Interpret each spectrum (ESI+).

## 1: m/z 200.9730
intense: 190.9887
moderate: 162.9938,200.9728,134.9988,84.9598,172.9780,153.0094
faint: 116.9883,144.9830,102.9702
Probably not a sample metabolite as such: calcium adduct ion, CaC8H3NO3+. Observed at 0.2 min.

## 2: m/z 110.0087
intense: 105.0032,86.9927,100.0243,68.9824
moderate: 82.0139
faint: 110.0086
Probably not a sample metabolite as such: magnesium adduct ion, MgC3H4NO2+. Observed at 0.2 min.

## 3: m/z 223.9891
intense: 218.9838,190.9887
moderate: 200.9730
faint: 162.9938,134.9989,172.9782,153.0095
Reads as metal adduct ion. Observed at 0.3 min.

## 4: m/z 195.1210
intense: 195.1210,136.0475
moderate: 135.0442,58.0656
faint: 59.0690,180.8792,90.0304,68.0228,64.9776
Best ion formula, uncertain: C11H16NO2+. The selected precursor is its M+1 isotope peak. Observed at 0.1 min.

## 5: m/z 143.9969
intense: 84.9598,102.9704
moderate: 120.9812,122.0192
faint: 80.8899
Reads as inorganic or metal-containing ion. Observed at 0.1 min.

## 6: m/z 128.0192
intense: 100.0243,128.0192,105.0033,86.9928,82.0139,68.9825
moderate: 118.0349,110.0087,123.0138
Probably not a sample metabolite as such: magnesium adduct ion, MgC3H6NO3+. Observed at 0.2 min.

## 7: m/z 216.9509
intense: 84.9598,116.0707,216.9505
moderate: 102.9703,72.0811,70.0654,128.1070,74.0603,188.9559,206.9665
Reads as inorganic or metal-containing ion. A better scan would help confirm this. Observed at 0.3 min.

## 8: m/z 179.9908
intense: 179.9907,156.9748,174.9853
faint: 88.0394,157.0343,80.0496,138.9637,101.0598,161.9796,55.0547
Reads as inorganic or metal-containing ion. Observed at 0.3 min.

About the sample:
Source given for the study: environmental samples
Instrument: Q Exactive
Preparation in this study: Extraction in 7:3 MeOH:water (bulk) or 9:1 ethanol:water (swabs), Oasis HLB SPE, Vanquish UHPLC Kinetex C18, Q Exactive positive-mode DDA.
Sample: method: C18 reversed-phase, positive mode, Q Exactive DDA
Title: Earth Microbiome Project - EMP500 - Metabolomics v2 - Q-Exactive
